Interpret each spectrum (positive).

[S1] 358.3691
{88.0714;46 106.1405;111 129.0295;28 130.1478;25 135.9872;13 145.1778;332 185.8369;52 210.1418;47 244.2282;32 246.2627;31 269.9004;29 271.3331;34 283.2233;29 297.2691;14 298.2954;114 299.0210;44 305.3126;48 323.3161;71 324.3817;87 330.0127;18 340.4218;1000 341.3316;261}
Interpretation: Composition C22H48NO2+; not identified further. Much of the strong signal is not assigned to this ion. Observed at 894 s.

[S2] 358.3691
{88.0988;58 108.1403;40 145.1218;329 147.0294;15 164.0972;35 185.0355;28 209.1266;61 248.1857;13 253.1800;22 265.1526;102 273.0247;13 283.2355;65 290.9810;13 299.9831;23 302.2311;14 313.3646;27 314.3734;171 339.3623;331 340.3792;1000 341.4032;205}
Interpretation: Best ion formula, uncertain: C22H48NO2+. Much of the strong signal is not assigned to this ion. Observed at 874 s.

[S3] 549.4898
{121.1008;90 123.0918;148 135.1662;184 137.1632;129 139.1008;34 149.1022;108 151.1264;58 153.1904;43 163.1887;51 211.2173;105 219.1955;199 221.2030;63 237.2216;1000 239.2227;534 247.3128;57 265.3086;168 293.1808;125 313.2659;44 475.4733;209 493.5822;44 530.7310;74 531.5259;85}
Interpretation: Best ion formula, uncertain: C35H65O4+. Much of the strong signal is not assigned to this ion. Observed at 889 s.

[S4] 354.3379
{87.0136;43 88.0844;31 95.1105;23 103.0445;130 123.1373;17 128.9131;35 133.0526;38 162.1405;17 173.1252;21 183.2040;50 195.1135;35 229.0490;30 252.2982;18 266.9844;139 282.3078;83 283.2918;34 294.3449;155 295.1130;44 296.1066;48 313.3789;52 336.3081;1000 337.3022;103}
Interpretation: Best ion formula, uncertain: C22H44NO2+. This scan alone may not settle the call. Much of the strong signal is not assigned to this ion. Observed at 880 s.

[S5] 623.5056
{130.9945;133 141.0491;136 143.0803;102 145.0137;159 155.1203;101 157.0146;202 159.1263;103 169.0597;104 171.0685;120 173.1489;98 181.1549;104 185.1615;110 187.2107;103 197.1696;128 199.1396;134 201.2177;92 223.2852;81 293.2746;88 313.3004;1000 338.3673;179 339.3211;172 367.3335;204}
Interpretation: Composition C41H67O4+; not identified further. This scan alone may not settle the call. Much of the strong signal is not assigned to this ion. Observed at 884 s.

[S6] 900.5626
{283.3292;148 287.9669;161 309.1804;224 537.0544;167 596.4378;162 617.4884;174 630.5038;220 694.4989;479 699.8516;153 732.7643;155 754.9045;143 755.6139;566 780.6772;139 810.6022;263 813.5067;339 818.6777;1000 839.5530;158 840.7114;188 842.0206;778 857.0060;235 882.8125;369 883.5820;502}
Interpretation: Best ion formula, uncertain: C47H83NO13P+. This scan alone may not settle the call. Much of the strong signal is not assigned to this ion. Observed at 887 s.

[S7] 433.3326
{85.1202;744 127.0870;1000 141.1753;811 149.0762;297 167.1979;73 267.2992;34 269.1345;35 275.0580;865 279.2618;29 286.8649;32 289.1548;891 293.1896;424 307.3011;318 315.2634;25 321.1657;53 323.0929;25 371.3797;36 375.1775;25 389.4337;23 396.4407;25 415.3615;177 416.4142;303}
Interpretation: Best ion formula, uncertain: C27H45O4+. This scan alone may not settle the call. Much of the strong signal is not assigned to this ion. Observed at 879 s.

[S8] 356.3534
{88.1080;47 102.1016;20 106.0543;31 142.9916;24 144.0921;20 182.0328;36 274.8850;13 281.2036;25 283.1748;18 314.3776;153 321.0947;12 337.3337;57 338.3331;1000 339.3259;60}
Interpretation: Best ion formula, uncertain: C22H46NO2+. Much of the strong signal is not assigned to this ion. Observed at 886 s.

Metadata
Organism or sample type: Homo sapiens
Mass spectrometer: LTQ Orbitrap Velos
Time: 48 h
Treatment: viral protein NSP10 plasmid
Material: cells
Strain: HEK293T
Study: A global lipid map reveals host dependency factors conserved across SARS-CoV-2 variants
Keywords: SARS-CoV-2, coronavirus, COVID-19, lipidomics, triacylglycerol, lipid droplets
